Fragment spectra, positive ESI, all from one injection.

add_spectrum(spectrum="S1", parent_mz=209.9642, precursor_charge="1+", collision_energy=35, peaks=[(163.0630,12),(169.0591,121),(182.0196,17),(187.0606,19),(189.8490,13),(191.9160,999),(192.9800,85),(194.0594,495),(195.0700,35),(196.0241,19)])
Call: Likely inorganic or metal-containing ion. This scan alone may not settle the call. tR 713 s.

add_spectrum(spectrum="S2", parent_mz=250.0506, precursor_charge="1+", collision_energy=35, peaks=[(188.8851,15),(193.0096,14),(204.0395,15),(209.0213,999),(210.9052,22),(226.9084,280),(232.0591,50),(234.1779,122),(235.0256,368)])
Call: Likely inorganic or metal-containing ion. This scan alone may not settle the call. tR 715 s.

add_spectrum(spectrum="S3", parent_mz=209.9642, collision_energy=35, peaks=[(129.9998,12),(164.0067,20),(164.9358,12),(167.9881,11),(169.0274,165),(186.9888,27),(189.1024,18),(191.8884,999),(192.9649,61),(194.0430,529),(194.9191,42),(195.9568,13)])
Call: Likely inorganic or metal-containing ion. This scan alone may not settle the call. tR 716 s.

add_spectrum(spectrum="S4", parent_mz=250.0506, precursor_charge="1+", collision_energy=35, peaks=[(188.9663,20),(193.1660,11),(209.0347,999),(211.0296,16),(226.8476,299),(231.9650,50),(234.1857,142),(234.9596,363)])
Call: Likely inorganic or metal-containing ion. This scan alone may not settle the call. tR 718 s.

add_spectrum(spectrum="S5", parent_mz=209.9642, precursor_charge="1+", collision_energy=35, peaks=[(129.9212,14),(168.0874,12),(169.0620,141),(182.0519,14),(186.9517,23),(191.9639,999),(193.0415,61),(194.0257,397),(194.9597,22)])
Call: Likely inorganic or metal-containing ion. This scan alone may not settle the call. tR 719 s.

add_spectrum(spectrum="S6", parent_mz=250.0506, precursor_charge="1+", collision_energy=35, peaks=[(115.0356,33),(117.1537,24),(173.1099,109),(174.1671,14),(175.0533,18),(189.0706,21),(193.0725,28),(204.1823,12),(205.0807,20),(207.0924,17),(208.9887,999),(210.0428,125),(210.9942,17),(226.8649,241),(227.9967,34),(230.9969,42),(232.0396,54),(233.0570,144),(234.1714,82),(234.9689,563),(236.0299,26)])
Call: Likely inorganic or metal-containing ion. This scan alone may not settle the call. tR 720 s.

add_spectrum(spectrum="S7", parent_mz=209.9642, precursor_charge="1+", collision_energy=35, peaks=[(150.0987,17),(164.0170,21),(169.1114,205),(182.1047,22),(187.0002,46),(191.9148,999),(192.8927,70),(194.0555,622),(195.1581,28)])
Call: Likely inorganic or metal-containing ion. This scan alone may not settle the call. tR 721 s.

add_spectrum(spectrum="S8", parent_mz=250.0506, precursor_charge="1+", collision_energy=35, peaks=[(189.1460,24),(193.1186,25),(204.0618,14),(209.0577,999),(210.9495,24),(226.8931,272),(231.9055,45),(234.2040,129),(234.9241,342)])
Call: Likely inorganic or metal-containing ion. This scan alone may not settle the call. tR 723 s.

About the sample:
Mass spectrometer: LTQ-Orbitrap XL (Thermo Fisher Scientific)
This injection: a blank or control run
Dataset: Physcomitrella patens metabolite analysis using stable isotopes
